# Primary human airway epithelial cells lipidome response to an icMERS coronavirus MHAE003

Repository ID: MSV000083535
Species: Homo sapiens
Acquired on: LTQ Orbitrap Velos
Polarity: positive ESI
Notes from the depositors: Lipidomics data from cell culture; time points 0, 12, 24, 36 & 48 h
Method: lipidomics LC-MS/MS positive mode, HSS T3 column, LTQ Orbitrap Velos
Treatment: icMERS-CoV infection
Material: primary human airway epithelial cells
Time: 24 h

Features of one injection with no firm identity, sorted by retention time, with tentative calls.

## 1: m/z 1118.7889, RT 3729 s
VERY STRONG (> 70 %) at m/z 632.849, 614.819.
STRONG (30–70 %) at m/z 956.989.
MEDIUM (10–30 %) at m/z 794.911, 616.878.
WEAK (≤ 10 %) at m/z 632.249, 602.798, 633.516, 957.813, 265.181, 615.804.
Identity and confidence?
The ion is C60H112NO17+. A better scan would help confirm this. Some main peaks are unassigned, so the spectrum may be mixed.

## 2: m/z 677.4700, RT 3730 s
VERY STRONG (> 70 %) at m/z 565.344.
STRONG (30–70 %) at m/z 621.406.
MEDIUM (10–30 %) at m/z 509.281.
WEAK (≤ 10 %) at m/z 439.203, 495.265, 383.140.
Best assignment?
Tentative composition C43H66O4P+. (p = 0.52).
Peaks:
m/z 439.203 C26H32O4P+
m/z 509.281 C31H42O4P+ (C12H24 lost)
m/z 565.344 C35H50O4P+ (C8H16 lost)
m/z 621.406 C39H58O4P+ (C4H8 lost)

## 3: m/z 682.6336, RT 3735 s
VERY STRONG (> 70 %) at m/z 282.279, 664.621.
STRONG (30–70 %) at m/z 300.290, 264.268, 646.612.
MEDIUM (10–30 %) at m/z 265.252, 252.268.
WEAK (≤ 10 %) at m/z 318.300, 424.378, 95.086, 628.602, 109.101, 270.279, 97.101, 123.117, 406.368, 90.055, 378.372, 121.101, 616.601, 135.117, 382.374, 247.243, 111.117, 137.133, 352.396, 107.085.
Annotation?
Tentatively the lipid Cer 42:1;O4 (C42H83NO5, [M+H]+). (p = 0.55).
Peaks:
m/z 95.086 C7H11+
m/z 109.101 C8H13+
m/z 252.268 C17H34N+
m/z 264.268 C18H34N+
m/z 265.252 C18H33O+
m/z 282.279 C18H36NO+
m/z 300.290 C18H38NO2+
m/z 318.300 C18H40NO3+
m/z 424.378 C26H50NO3+
m/z 628.602 C42H78NO2+ (3 H2O lost)
m/z 646.612 C42H80NO3+ (2 H2O lost)
m/z 664.621 C42H82NO4+ (H2O lost)

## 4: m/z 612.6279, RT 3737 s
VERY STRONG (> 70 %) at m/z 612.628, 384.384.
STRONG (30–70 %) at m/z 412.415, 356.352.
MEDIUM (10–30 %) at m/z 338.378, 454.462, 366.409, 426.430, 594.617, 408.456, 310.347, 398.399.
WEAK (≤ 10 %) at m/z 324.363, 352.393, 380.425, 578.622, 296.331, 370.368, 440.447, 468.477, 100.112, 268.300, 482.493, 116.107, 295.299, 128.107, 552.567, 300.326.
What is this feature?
Tentative composition C39H82NO3+. (p = 0.77).
Peaks:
m/z 296.331 C20H42N+
m/z 310.347 C21H44N+
m/z 324.363 C22H46N+
m/z 338.378 C23H48N+
m/z 352.393 C24H50N+
m/z 356.352 C22H46NO2+
m/z 366.409 C25H52N+
m/z 370.368 C23H48NO2+
m/z 380.425 C26H54N+
m/z 384.384 C24H50NO2+
m/z 398.399 C25H52NO2+
m/z 408.456 C28H58N+
m/z 412.415 C26H54NO2+
m/z 426.430 C27H56NO2+ (C12H26O lost)
m/z 440.447 C28H58NO2+ (C11H24O lost)
m/z 454.462 C29H60NO2+ (C10H22O lost)
m/z 468.477 C30H62NO2+ (C9H20O lost)
m/z 594.617 C39H80NO2+ (H2O lost)
m/z 612.628 C39H82NO3+ precursor

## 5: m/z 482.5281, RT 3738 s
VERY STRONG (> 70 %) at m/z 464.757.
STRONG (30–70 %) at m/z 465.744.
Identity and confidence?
The ion is C32H68NO+. A better scan would help confirm this.

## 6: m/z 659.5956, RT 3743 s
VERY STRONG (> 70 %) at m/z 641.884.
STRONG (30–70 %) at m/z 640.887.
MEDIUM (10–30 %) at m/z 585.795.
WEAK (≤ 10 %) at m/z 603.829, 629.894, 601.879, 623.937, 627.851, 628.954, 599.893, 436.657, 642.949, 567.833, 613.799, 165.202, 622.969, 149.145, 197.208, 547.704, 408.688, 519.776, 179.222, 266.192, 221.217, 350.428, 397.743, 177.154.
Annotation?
The ion is C43H79O4+. A better scan would help confirm this.

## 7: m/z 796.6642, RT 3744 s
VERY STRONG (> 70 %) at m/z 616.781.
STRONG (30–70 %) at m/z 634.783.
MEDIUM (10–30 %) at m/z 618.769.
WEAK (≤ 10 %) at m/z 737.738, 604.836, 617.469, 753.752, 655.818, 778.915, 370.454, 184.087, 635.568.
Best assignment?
The ion is C47H90NO8+. A better scan would help confirm this. Some main peaks are unassigned, so the spectrum may be mixed.

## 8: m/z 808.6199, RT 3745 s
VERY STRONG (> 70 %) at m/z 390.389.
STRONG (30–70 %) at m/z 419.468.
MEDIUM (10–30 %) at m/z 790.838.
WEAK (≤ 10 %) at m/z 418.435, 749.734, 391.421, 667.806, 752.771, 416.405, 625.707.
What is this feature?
Tentative composition C47H87NO7P+. A better scan would help confirm this.

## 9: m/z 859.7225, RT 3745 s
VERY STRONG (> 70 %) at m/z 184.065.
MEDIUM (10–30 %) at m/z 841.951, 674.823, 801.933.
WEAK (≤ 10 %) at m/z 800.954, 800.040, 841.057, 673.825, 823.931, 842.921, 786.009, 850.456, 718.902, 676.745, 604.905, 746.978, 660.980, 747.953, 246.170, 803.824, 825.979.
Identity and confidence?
Probably SM 44:1;O3, C49H99N2O7P, as [M+H]+. A better scan would help confirm this. (p = 0.76)

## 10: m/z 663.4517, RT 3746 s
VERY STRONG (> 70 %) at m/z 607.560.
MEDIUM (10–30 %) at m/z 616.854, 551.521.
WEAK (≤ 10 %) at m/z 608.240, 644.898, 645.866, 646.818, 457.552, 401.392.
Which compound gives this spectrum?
The ion is C42H64O4P+. A better scan would help confirm this. Some main peaks are unassigned, so the spectrum may be mixed.

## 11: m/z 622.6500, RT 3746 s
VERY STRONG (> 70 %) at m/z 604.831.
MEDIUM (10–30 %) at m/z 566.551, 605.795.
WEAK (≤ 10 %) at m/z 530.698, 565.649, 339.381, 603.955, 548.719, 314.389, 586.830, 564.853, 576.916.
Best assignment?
Reads as inorganic or metal-containing ion. A better scan would help confirm this. (p = 0.78)

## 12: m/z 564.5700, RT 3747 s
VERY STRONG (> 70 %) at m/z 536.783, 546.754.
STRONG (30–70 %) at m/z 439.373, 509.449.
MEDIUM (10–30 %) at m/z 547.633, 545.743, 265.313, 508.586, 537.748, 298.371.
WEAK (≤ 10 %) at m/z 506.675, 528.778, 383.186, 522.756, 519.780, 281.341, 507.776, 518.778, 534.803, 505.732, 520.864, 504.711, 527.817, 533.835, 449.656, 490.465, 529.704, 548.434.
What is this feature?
The ion is C37H74NO2+. A better scan would help confirm this.

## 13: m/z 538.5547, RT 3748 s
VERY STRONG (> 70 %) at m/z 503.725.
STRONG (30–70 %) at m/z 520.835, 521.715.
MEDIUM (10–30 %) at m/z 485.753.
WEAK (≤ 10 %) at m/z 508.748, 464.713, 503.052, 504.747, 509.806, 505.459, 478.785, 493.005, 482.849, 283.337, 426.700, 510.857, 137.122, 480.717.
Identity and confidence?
The ion is C35H72NO2+. A better scan would help confirm this.

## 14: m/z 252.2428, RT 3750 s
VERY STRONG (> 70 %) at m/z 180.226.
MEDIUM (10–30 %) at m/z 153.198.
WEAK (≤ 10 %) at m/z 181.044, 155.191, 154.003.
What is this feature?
The ion is C15H30N3+. A better scan would help confirm this. Some main peaks are unassigned, so the spectrum may be mixed.

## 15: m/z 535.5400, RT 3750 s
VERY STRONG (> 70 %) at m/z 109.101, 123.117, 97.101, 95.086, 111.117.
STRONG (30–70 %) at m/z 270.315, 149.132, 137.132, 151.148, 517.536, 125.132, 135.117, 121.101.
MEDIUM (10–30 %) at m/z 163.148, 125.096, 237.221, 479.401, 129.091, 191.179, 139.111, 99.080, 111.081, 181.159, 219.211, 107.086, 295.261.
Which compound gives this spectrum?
Fragments with one fitting formula: 163.148 C12H19+, 151.148 C11H19+, 149.132 C11H17+, 137.132 C10H17+, 135.117 C10H15+, 129.091 C7H13O2+, 125.132 C9H17+, 123.117 C9H15+, 121.101 C9H13+, 111.117 C8H15+, 111.081 C7H11O+, 109.101 C8H13+, 107.086 C8H11+, 97.101 C7H13+, 95.086 C7H11+. Formula: undetermined. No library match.
